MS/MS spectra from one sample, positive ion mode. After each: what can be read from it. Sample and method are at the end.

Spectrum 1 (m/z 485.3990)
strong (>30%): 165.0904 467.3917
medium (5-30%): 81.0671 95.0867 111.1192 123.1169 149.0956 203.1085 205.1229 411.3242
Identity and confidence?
Best ion formula, uncertain: C32H53O3+. Retention time: 536 s.
Peaks:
- 123.1169 = C9H15+
- 149.0956 = C10H13O+
- 165.0904 = C10H13O2+
- 411.3242 = C28H43O2+

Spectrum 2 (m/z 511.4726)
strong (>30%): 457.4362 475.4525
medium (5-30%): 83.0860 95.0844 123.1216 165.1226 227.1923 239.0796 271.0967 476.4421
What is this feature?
Best ion formula, uncertain: C32H63O4+. A better scan would help confirm this. Retention time: 552 s.

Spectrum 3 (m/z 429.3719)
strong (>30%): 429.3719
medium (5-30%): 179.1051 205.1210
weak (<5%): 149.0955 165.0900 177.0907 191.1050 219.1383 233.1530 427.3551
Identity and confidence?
C29H49O2+; most likely C29H48O2 as [M+H]+. No structure assigned. Likely class: Prenol lipids. Retention time: 549 s.
Peaks:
- 149.0955 = C10H13O+
- 165.0900 = C10H13O2+
- 177.0907 = C11H13O2+
- 179.1051 = C11H15O2+
- 191.1050 = C12H15O2+
- 205.1210 = C13H17O2+
- 233.1530 = C15H21O2+
- 429.3719 = C29H49O2+ precursor
Ranked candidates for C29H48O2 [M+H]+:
- Cc1c(C)c2c(c(C)c1O)C=CC(C)(CCCC(C)CCCC(C)CCCC(C)C)O2: 0.30
- CC(=CCC1=C(C)C(=O)C(C)=C(C)C1=O)CCCC(C)CCCC(C)CCCC(C)C: 0.08
- Cc1c(C)c2c(c(C)c1O)CCC(C)(CCCC(C)CCCC(C)CCC1CC1C)O2: 0.04
- C=C(C)C(CCC(C)CCCC(C)C)CCC1(C)CCc2c(C)c(O)c(C)c(C)c2O1: 0.03
- other: 0.55

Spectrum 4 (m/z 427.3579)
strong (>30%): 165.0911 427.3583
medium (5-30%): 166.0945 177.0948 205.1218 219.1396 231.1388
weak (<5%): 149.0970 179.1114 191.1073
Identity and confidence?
C29H47O2+; most likely C29H46O2 as [M+H]+. No structure assigned. A better scan would help confirm this. Retention time: 533 s.
Peaks:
- 165.0911 = C10H13O2+
- 205.1218 = C13H17O2+
- 427.3583 = C29H47O2+ precursor
Ranked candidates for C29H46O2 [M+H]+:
- CC(C)=CCCC(C)=CCCC(C)CCCC1(C)CCc2c(C)c(O)c(C)c(C)c2O1: 0.35
- C=CC(C(C)CCC=C(C)CCCC(C)C)C1(C)CCc2c(C)c(O)c(C)c(C)c2O1: 0.07
- Cc1c(C)c2c(c(C)c1O)CCC(C)(CCCC(C)CC=CC(C)C=CCC(C)C)O2: 0.05
- other: 0.53

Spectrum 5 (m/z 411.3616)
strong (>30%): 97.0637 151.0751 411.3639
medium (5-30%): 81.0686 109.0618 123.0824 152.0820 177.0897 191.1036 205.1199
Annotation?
Fragments with one fitting formula: 151.0751 C9H11O2+. Retention time: 540 s.

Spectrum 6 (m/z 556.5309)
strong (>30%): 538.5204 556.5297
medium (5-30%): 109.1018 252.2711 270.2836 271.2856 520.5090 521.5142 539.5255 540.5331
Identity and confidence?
Ion formula C34H70NO4+; adduct and structure open. Retention time: 533 s.

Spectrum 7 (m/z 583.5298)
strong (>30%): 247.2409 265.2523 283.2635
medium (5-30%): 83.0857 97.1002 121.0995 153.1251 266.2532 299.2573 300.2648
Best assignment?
C36H71O5+; most likely C36H70O5 as [M+H]+. No structure assigned. Likely class: Fatty Acyls. Retention time: 551 s.
Peaks:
- 83.0857 = C6H11+
- 97.1002 = C7H13+
- 247.2409 = C18H31+
- 265.2523 = C18H33O+
- 299.2573 = C18H35O3+
Ranked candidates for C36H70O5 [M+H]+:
- 12-(12-hydroxyoctadecanoyloxy)octadecanoic acid, CCCCCCC(O)CCCCCCCCCCC(=O)OC(CCCCCC)CCCCCCCCCCC(=O)O: 0.13
- 12-(7-hydroxyoctadecanoyloxy)octadecanoic acid, CCCCCCCCCCCC(O)CCCCCC(=O)OC(CCCCCC)CCCCCCCCCCC(=O)O: 0.06
- other: 0.81

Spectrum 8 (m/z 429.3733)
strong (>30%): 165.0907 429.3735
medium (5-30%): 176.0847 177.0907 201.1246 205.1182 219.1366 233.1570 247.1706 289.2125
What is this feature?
Best ion formula, uncertain: C29H49O2+. Retention time: 554 s.
Peaks:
- 165.0907 = C10H13O2+
- 177.0907 = C11H13O2+
- 219.1366 = C14H19O2+
- 429.3735 = C29H49O2+ precursor

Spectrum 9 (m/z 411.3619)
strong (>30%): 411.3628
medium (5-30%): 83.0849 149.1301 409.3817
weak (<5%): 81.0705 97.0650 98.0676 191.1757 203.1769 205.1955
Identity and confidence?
Best ion formula, uncertain: C29H47O+. Retention time: 558 s.

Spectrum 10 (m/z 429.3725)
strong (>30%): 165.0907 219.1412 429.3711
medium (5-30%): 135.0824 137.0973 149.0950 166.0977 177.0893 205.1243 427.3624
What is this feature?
Ion formula C29H49O2+; adduct and structure open. Retention time: 539 s.

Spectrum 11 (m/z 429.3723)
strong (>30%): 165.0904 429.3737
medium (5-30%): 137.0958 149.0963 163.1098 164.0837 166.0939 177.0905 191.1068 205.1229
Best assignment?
Fragments with one fitting formula: 137.0958 C9H13O+. Candidate ion formulas, none certain: C29H49O2+ (38% of fragment height). Retention time: 557 s.

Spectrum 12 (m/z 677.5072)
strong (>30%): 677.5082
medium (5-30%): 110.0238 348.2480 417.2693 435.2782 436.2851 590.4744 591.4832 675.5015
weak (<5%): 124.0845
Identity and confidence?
Best ion formula, uncertain: C37H70N2NaO7+. A better scan would help confirm this. Retention time: 541 s.
Peaks:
- 110.0238 = C5H4NO2+
- 417.2693 = C22H38N2NaO4+
Ranked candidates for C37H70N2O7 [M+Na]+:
- CC(C)CCCCCCCCCCCC(=O)OC(CCCCCCCCCCCC(C)C)CC(=O)NCC(=O)NC(CO)C(=O)O: 0.28
- other: 0.72

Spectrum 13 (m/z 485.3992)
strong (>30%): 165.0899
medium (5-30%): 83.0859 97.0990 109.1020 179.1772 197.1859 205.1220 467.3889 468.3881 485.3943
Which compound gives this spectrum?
Best ion formula, uncertain: C32H53O3+. Retention time: 536 s.
Peaks:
- 83.0859 = C6H11+
- 165.0899 = C10H13O2+
- 205.1220 = C13H17O2+
- 485.3943 = C32H53O3+ precursor
Ranked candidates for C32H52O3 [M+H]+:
- C=CC(=O)Oc1c(C)c(C)c2c(c1C)CCC(C)(CCCC(C)CCCC(C)CCCC(C)C)O2: 0.15
- other: 0.85

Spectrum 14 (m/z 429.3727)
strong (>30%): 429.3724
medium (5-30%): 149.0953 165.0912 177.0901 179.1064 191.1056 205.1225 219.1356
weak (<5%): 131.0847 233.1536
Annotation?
Ion formula C29H49O2+; adduct and structure open. A better scan would help confirm this. Retention time: 543 s.
Peaks:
- 131.0847 = C10H11+
- 149.0953 = C10H13O+
- 165.0912 = C10H13O2+
- 177.0901 = C11H13O2+
- 179.1064 = C11H15O2+
- 191.1056 = C12H15O2+
- 205.1225 = C13H17O2+
- 233.1536 = C15H21O2+
- 429.3724 = C29H49O2+ precursor

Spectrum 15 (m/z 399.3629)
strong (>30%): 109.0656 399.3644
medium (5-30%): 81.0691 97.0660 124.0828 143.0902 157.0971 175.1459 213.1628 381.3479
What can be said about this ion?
Fragments with one fitting formula: 157.0971 C7H13N2O2+, 81.0691 C6H9+. Retention time: 552 s.

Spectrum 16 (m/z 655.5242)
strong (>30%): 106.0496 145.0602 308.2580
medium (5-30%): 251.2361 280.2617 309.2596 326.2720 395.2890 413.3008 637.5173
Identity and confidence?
C37H71N2O7+; most likely C37H70N2O7 as [M+H]+. No structure assigned. Retention time: 540 s.
Peaks:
- 106.0496 = C3H8NO3+
- 145.0602 = C5H9N2O3+
- 251.2361 = C17H31O+
- 280.2617 = C18H34NO+
- 308.2580 = C19H34NO2+
- 395.2890 = C22H39N2O4+
- 413.3008 = C22H41N2O5+
Ranked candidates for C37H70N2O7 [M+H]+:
- CC(C)CCCCCCCCCCCC(=O)OC(CCCCCCCCCCCC(C)C)CC(=O)NCC(=O)NC(CO)C(=O)O: 0.30
- NAGlySer 15:0/17:0, CCCCCCCCCCCCCCC(=O)OC(CCCCCCCC)CCCCCCCC(=O)NCC(=O)NC(CO)C(=O)O: 0.03
- other: 0.67

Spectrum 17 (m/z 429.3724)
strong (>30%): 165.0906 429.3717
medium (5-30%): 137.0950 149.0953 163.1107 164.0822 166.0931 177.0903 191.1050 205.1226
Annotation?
C29H49O2+; most likely C29H48O2 as [M+H]+. No structure assigned. Likely class: Prenol lipids. Retention time: 558 s.
Peaks:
- 137.0950 = C9H13O+
- 149.0953 = C10H13O+
- 163.1107 = C11H15O+
- 164.0822 = C10H12O2+•
- 165.0906 = C10H13O2+
- 177.0903 = C11H13O2+
- 191.1050 = C12H15O2+
- 429.3717 = C29H49O2+ precursor
Ranked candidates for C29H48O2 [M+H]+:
- C=C(C)CCCC(C)CCCC(C)CCCC1(C)CCc2c(C)c(O)c(C)c(C)c2O1: 0.30
- C=C(C)C(CCC(C)CCCC(C)C)CCC1(C)CCc2c(C)c(O)c(C)c(C)c2O1: 0.03
- other: 0.67

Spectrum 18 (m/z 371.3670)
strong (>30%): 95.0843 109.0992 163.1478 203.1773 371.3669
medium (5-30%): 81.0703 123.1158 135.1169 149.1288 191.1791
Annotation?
Best ion formula, uncertain: C27H47+. Retention time: 566 s.

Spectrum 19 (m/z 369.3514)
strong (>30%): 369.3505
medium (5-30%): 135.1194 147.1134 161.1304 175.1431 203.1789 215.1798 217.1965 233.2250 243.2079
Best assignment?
Ion formula C27H45+; adduct and structure open. Retention time: 554 s.

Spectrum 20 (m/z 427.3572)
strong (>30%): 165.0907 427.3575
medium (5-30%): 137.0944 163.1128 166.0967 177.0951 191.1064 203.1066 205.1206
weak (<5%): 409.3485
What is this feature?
C29H47O2+; most likely C29H46O2 as [M+H]+. No structure assigned. A better scan would help confirm this. Retention time: 531 s.
Peaks:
- 165.0907 = C10H13O2+
- 191.1064 = C12H15O2+
- 203.1066 = C13H15O2+
- 205.1206 = C13H17O2+
- 427.3575 = C29H47O2+ precursor
Ranked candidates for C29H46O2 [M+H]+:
- CC(C)=CCCC(C)=CCCC(C)CCCC1(C)CCc2c(C)c(O)c(C)c(C)c2O1: 0.30
- Cc1c(C)c2c(c(C)c1O)CCC(C)(CCCC(C)CC=CC(C)C=CCC(C)C)O2: 0.04
- CC(C)=CCCC(C)CCCC(C)=CCCC1(C)CCc2c(C)c(O)c(C)c(C)c2O1 (in silico): 0.03
- other: 0.63

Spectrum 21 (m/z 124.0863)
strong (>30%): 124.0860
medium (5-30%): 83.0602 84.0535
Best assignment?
Ion formula C6H10N3+; adduct and structure open. A better scan would help confirm this. Retention time: 530 s.

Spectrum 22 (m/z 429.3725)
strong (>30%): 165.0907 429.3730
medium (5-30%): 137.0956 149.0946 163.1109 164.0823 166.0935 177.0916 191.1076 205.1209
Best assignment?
C29H49O2+; most likely C29H48O2 as [M+H]+. No structure assigned. Likely class: Prenol lipids. Retention time: 556 s.
Peaks:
- 137.0956 = C9H13O+
- 149.0946 = C10H13O+
- 163.1109 = C11H15O+
- 165.0907 = C10H13O2+
- 205.1209 = C13H17O2+
- 429.3730 = C29H49O2+ precursor
Ranked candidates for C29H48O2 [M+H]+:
- C=C(C)CCCC(C)CCCC(C)CCCC1(C)CCc2c(C)c(O)c(C)c(C)c2O1: 0.30
- C=C(C)C(CCC(C)CCCC(C)C)CCC1(C)CCc2c(C)c(O)c(C)c(C)c2O1: 0.03
- other: 0.67

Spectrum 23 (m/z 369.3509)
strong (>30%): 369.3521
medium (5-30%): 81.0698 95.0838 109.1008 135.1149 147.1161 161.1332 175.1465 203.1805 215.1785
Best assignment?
Ion formula C27H45+; adduct and structure open. Retention time: 553 s.

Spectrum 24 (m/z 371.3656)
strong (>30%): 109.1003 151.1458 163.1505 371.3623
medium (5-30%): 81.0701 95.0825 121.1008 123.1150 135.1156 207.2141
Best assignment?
Fragments with one fitting formula: 121.1008 C9H13+, 109.1003 C8H13+, 81.0701 C6H9+. Retention time: 567 s.

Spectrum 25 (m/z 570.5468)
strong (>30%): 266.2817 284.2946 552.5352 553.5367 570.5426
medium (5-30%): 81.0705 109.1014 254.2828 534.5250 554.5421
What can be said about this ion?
C35H72NO4+; most likely C35H71NO4 as [M+H]+. No structure assigned. Likely class: Sphingolipids. A better scan would help confirm this. Retention time: 558 s.
Peaks:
- 81.0705 = C6H9+
- 109.1014 = C8H13+
- 254.2828 = C17H36N+
- 284.2946 = C18H38NO+
- 552.5352 = C35H70NO3+
- 570.5426 = C35H72NO4+ precursor

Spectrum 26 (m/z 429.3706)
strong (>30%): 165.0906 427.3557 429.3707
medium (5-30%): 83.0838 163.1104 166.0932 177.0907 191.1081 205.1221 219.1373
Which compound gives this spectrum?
Best ion formula, uncertain: C29H49O2+. Retention time: 530 s.
Peaks:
- 163.1104 = C11H15O+
- 165.0906 = C10H13O2+
- 177.0907 = C11H13O2+
- 205.1221 = C13H17O2+
- 219.1373 = C14H19O2+
- 429.3707 = C29H49O2+ precursor
Ranked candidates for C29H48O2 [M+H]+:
- Cc1c(C)c2c(c(C)c1O)C=CC(C)(CCCC(C)CCCC(C)CCCC(C)C)O2: 0.30
- C=C(C)C(CCC(C)CCCC(C)C)CCC1(C)CCc2c(C)c(O)c(C)c(C)c2O1: 0.04
- other: 0.66

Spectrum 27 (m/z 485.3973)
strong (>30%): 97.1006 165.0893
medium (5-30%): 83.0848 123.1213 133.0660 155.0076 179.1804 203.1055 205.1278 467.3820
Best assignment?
Best ion formula, uncertain: C32H53O3+. A better scan would help confirm this. Much of the strong signal is not assigned to this ion. Retention time: 537 s.

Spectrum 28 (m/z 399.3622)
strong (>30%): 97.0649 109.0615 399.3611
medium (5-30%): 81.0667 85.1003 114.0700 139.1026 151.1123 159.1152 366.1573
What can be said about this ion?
C28H47O+; most likely C28H46O as [M+H]+. No structure assigned. Retention time: 554 s.

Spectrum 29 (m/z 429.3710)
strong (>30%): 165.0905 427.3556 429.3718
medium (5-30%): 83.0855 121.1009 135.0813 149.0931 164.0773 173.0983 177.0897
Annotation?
Best ion formula, uncertain: C29H49O2+. Retention time: 538 s.

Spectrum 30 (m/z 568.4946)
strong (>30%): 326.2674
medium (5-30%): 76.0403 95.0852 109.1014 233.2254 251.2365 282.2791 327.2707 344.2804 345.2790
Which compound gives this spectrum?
[M+H]+ of C34H65NO5; a weak lead is CC(C)CCCCCCCCCCCC(=O)OC(CCCCCCCCCCCC(C)C)CC(=O)NCC(=O)O or something close to it. Likely class: Carboxylic acids and derivatives. Retention time: 565 s.
Peaks:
- 95.0852 = C7H11+
- 109.1014 = C8H13+
- 233.2254 = C17H29+
- 251.2365 = C17H31O+
- 282.2791 = C18H36NO+
- 326.2674 = C19H36NO3+
Ranked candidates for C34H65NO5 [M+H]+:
- CC(C)CCCCCCCCCCCC(=O)OC(CCCCCCCCCCCC(C)C)CC(=O)NCC(=O)O: 0.55
- CCCCCCCCCCCCCCC(CC(=O)NCC(=O)O)OC(=O)CCCCCCCCCCCC(C)C: 0.05
- other: 0.40

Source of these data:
Source: Homo sapiens
Instrument: maXis
Study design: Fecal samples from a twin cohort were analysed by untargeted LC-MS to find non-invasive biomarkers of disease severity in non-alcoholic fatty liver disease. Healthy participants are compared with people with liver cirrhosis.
Run details: material: feces; clinical group: healthy; extract: methanol-water (1:1); method: reverse phase C18, ESI positive, maXis II
Study: twin study
MassIVE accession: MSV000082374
